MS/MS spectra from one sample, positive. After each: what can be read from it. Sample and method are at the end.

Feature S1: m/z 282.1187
61.0401|999,246.0975|602 [C10H16NO6+],144.0659|568 [C6H10NO3+],
264.1080|486 [C10H18NO7+],186.0764|279 [C8H12NO4+],97.0285|267 [C5H5O2+],
120.0658|231 [C4H10NO3+],102.0552|188 [C4H8NO2+],98.0601|165 [C5H8NO+],
198.0767|141 [C9H12NO4+],74.0604|105 [C3H8NO+],228.0871|105 [C10H14NO5+],
124.8975|103,85.0286|100 [C4H5O2+],170.0815|97 [C8H12NO3+],
200.0924|97 [C9H14NO4+],156.0659|97 [C7H10NO3+],132.0660|94 [C5H10NO3+],
127.0393|92 [C6H7O3+],143.0579|87,223.0930|86,
60.0449|85 [C2H6NO+]
ID: C10H20NO8+; most likely C10H19NO8 as [M+H]+. No structure assigned. RT 0.7 min.
Chance of each structure for C10H19NO8 [M+H]+: CC(O)C(NCC1(O)OCC(O)C(O)C1O)C(=O)O (0.09) | CC(O)C(NCC(=O)C(O)C(O)C(O)CO)C(=O)O (0.06) | CC(O)C(NC(C=O)C(O)C(O)C(O)CO)C(=O)O (in silico) (0.06) | N-(1-Deoxy-1-fructosyl)threonine, CC(O)C(NCC1(O)OC(CO)C(O)C1O)C(=O)O (0.04) | none of these (0.75)

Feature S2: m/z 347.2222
347.2221|999 [precursor],121.0651|527 [C8H9O+],329.2115|427 [C21H29O3+],
80.9481|412,90.9768|363,97.0649|251 [C6H9O+],
123.0807|217 [C8H11O+],64.9778|208,293.1904|206 [C21H25O+],
82.9451|204,311.2008|202 [C21H27O2+],135.0808|156 [C9H11O+],
189.1279|144 [C13H17O+],159.1172|140 [C12H15+],109.0652|129 [C7H9O+],
161.0964|123 [C11H13O+],330.2155|122,175.1120|121 [C12H15O+],
133.1017|118 [C10H13+],163.1115|109 [C11H15O+],269.1899|107 [C19H25O+],
233.1179|95 [C14H17O3+]
ID: Tentatively Corticosterone, CC12CCC(=O)C=C1CCC1C2C(O)CC2(C)C(C(=O)CO)CCC12 (C21H30O4, [M+H]+). RT 4.9 min.
Chance of each structure for C21H30O4 [M+H]+: Corticosterone, CC12CCC(=O)C=C1CCC1C2C(O)CC2(C)C(C(=O)CO)CCC12 (0.63) | 21-Deoxycortisol, CC(=O)C1(O)CCC2C3CCC4=CC(=O)CCC4(C)C3C(O)CC21C (0.11) | CC12CCC(=O)C=C1CCC1(C)C3CCC(C(=O)CO)C3CC(O)C21 (0.07) | CC(=O)C1CCC2(O)C3CCC4=CC(=O)CCC4(C)C3C(O)CC12C (0.06) | none of these (0.13)

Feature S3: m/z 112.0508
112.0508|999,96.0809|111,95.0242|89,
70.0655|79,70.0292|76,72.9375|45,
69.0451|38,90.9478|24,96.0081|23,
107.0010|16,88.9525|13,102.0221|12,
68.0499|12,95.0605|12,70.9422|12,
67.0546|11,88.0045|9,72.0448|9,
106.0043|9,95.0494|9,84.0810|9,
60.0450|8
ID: C4H6N3O+; most likely C4H5N3O as [M+H]+. No structure assigned. RT 0.9 min.

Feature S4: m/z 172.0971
100.1122|999 [C6H14N+],148.9773|676,130.9668|401,
130.0867|350 [C6H12NO2+],74.0239|347 [C2H4NO2+],60.0449|301 [C2H6NO+],
142.1468|264,84.0810|254 [C5H10N+],172.0972|203 [precursor],
128.1438|170,107.9506|149,113.0600|143 [C6H9O2+],
125.9614|142,101.1156|122,126.0917|113 [C7H12NO+],
149.9406|109,72.0811|108 [C4H10N+],150.0146|100,
89.0711|94,86.0966|91 [C5H12N+],113.1076|87,
149.9615|83
ID: C8H14NO3+; most likely C8H13NO3 as [M+H]+. No structure assigned. RT 2.6 min.

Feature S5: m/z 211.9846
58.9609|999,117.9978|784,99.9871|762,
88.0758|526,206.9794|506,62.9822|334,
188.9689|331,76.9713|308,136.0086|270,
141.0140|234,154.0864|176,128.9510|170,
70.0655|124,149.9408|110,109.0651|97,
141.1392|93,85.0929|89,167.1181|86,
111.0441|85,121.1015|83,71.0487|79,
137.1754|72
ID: Likely inorganic or metal-containing ion. This scan alone may not settle the call. RT 0.9 min.

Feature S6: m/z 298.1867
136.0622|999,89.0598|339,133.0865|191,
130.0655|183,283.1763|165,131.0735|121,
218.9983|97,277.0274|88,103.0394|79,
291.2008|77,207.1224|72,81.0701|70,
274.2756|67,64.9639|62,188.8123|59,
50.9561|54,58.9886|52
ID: Low-mass fragments fit 136.0622 C5H6N5+, 133.0865 C6H13O3+, 89.0598 C4H9O2+, 81.0701 C6H9+. Possible markers: 136.0622 (protonated adenine), 133.0865 (polyethylene glycol unit), 89.0598 (polyethylene glycol unit). RT 2.7 min.

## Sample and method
Organism: Rattus norvegicus
Acquired on: Q Exactive
Time: baseline
Sex: male
Study: Nicotine Feeding Response Metabolomics
